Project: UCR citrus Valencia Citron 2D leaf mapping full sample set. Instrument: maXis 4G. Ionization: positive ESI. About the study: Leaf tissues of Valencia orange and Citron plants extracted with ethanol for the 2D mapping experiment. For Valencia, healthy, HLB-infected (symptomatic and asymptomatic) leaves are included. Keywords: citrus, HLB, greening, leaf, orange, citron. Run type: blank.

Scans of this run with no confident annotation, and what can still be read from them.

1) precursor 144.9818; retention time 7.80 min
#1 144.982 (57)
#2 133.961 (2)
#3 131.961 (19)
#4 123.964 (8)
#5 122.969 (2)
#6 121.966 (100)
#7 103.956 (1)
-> Likely inorganic or metal-containing ion. Confidence 0.80.

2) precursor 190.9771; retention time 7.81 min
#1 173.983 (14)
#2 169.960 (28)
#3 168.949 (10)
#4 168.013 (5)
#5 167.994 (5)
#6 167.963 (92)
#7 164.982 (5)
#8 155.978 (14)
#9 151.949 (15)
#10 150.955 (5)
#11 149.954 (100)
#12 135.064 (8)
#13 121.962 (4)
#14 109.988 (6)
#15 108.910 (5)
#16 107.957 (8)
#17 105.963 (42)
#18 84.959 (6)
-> Likely inorganic or metal-containing ion. Confidence 0.80.

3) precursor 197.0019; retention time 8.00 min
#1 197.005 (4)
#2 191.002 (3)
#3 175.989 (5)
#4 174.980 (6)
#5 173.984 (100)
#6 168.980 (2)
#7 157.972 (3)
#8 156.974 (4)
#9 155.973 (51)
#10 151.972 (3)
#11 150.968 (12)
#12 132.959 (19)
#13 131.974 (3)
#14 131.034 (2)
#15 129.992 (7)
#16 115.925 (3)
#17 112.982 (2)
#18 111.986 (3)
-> Likely inorganic or metal-containing ion. Confidence 0.80.

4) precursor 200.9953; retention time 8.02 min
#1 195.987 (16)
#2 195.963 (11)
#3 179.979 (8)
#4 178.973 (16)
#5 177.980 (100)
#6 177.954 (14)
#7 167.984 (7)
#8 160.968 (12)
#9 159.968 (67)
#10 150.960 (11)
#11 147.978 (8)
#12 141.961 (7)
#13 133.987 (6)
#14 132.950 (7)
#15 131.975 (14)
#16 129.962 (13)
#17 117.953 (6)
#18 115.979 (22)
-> Likely inorganic or metal-containing ion. Confidence 0.80.

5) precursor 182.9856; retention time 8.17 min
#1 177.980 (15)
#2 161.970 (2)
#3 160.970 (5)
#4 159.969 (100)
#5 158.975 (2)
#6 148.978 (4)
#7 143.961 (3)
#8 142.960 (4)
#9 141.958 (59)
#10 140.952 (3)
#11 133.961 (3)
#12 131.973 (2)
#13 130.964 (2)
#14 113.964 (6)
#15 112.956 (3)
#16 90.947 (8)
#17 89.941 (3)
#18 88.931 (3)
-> Likely inorganic or metal-containing ion. Confidence 0.80.

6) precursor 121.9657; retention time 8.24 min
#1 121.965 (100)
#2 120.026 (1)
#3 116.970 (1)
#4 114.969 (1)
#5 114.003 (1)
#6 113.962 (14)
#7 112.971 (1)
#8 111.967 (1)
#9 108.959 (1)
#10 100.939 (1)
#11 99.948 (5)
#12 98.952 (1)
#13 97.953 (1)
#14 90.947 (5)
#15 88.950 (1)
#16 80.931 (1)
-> Likely inorganic or metal-containing ion. Confidence 0.80.

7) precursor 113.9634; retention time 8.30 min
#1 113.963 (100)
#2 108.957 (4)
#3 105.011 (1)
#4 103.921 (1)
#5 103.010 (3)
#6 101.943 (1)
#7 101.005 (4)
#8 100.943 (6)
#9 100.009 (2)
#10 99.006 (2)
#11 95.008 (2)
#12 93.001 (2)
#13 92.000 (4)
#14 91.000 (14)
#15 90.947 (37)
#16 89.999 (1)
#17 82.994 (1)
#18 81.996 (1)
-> Likely inorganic or metal-containing ion. Confidence 0.80.

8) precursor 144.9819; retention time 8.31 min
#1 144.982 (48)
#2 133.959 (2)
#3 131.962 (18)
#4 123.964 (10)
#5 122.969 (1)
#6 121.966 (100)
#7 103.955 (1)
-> Likely inorganic or metal-containing ion. Confidence 0.80.

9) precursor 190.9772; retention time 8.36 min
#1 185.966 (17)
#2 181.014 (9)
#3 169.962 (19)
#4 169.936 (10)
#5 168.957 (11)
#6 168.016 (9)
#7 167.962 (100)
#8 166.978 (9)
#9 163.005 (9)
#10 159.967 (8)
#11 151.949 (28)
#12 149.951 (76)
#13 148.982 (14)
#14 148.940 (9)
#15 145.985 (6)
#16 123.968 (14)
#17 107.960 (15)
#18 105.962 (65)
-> Likely inorganic or metal-containing ion. Confidence 0.80.

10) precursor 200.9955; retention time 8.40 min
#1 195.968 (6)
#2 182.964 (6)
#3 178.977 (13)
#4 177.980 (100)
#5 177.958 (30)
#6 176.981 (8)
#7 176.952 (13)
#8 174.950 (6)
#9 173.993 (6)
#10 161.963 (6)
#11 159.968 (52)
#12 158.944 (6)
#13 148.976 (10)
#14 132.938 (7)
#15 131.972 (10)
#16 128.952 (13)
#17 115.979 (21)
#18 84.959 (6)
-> Likely inorganic or metal-containing ion. This scan alone may not settle the call. Confidence 0.78.

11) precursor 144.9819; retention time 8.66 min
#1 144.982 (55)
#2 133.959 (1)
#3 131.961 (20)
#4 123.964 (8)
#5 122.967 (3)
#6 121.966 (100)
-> Likely inorganic or metal-containing ion. Confidence 0.80.

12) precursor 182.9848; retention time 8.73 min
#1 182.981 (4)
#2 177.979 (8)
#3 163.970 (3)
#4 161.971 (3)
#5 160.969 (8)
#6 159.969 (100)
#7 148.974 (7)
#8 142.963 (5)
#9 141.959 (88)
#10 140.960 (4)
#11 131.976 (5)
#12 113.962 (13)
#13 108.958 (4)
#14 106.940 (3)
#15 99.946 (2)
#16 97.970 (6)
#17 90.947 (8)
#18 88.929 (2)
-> Likely inorganic or metal-containing ion. Confidence 0.80.

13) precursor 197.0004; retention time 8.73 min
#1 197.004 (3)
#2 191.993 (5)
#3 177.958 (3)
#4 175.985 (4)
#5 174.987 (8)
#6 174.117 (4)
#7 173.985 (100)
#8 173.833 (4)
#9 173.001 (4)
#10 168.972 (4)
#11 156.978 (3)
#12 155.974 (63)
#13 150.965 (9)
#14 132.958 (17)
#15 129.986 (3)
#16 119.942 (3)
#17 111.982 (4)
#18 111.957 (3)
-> Likely inorganic or metal-containing ion. Confidence 0.80.

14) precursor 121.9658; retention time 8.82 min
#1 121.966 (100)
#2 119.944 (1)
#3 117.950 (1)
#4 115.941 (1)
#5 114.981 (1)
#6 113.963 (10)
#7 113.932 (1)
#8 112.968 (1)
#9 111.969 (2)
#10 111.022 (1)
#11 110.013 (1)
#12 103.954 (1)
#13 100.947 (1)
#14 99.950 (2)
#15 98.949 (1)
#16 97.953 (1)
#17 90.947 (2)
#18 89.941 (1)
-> Likely inorganic or metal-containing ion. Confidence 0.80.

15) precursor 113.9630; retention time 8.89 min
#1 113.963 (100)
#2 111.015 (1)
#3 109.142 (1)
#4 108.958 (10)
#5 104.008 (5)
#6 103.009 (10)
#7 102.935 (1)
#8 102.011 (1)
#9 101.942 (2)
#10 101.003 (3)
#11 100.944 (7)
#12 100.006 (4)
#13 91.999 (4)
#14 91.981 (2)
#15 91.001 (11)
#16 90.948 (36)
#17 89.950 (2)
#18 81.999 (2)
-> Likely inorganic or metal-containing ion. This scan alone may not settle the call. Confidence 0.78.

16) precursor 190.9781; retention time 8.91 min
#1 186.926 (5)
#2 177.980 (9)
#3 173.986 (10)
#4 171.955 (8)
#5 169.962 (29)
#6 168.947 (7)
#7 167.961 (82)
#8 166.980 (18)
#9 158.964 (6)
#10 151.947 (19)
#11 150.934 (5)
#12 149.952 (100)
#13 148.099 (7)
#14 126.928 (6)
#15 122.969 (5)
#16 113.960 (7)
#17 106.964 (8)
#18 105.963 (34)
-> Likely inorganic or metal-containing ion. Confidence 0.80.

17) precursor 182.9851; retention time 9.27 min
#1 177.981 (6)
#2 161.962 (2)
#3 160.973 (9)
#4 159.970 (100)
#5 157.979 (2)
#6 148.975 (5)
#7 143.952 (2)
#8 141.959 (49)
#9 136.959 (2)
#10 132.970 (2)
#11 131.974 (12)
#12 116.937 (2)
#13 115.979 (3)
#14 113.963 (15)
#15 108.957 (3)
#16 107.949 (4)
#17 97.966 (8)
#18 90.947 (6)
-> Likely inorganic or metal-containing ion. Confidence 0.80.

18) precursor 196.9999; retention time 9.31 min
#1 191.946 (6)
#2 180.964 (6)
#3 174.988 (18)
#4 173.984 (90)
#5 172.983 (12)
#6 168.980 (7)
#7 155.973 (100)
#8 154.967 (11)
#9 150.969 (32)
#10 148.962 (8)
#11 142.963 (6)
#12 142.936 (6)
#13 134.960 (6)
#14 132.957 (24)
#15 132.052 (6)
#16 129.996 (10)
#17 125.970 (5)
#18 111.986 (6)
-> Likely inorganic or metal-containing ion. Confidence 0.80.

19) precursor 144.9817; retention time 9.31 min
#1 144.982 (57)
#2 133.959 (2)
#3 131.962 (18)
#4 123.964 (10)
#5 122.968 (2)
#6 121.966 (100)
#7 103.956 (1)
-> Likely inorganic or metal-containing ion. Confidence 0.80.

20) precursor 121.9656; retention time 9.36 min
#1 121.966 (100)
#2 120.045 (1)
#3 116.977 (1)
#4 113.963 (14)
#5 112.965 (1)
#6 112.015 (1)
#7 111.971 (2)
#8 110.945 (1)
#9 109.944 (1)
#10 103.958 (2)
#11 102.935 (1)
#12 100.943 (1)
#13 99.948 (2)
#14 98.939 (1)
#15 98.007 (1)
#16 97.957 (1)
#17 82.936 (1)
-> Likely inorganic or metal-containing ion. Confidence 0.80.

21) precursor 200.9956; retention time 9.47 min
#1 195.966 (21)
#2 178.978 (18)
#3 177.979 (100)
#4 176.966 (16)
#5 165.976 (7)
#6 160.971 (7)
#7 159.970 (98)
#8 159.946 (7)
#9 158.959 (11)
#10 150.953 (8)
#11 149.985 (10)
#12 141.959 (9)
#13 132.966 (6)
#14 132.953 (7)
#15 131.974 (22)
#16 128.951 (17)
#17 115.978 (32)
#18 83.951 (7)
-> Likely inorganic or metal-containing ion. This scan alone may not settle the call. Confidence 0.78.

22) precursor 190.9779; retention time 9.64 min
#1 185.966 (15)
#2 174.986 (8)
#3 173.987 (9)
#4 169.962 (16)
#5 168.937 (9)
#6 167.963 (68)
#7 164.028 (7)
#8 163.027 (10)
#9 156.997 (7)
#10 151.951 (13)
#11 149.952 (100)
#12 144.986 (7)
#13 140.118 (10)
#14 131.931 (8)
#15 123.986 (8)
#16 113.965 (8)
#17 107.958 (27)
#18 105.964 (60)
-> Likely inorganic or metal-containing ion. Confidence 0.80.

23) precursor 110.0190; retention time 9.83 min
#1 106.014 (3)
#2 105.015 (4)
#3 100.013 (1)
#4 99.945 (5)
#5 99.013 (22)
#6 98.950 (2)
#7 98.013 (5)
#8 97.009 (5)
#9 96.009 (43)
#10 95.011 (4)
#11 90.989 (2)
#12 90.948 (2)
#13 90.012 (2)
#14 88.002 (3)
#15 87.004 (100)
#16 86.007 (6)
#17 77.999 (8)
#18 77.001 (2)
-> Probably not a sample metabolite as such: magnesium adduct ion, MgC2H7O2Na+. Confidence 0.81.

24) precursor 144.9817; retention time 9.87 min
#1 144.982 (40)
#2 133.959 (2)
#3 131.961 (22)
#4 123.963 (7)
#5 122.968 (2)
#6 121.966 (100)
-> Likely inorganic or metal-containing ion. Confidence 0.80.

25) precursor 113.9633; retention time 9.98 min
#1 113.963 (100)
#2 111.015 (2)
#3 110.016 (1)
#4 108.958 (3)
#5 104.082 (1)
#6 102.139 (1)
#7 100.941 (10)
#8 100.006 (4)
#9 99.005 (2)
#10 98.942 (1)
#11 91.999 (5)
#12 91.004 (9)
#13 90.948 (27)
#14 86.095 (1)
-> Likely inorganic or metal-containing ion. Confidence 0.80.
